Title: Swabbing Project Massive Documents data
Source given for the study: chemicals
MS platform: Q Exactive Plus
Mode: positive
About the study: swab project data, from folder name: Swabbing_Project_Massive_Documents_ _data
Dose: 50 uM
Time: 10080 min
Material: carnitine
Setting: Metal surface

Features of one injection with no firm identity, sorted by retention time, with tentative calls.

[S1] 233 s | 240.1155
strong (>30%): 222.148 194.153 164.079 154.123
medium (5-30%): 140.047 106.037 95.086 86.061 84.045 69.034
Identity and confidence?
By mass alone: 95.086 C7H11+, 86.061 C4H8NO+, 84.045 C4H6NO+, 69.034 C4H5O+.

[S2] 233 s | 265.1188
strong (>30%): 247.132 205.122 135.081 [C9H11O+] 119.086 [C9H11+] 105.070 [C8H9+] 99.044 [C5H7O2+] 95.050 [C6H7O+] 93.070 [C7H9+ from *Cc1ccccc1] 85.065 [C5H9O+] 81.071 [C6H9+]
Identity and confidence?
[M+H]+ of C13H16N2O4, probably Phenylacetylglutamine, NC(=O)CCC(NC(=O)Cc1ccccc1)C(=O)O. Class: Carboxylic acids and derivatives. A better scan would help confirm this.
Candidates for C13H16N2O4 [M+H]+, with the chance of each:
- 0.75 Phenylacetylglutamine, NC(=O)CCC(NC(=O)Cc1ccccc1)C(=O)O
- 0.25 none of these

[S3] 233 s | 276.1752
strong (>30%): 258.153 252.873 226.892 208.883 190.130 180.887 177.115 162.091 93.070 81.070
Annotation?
Best ion formula, uncertain: C20H22N+. A better scan would help confirm this.
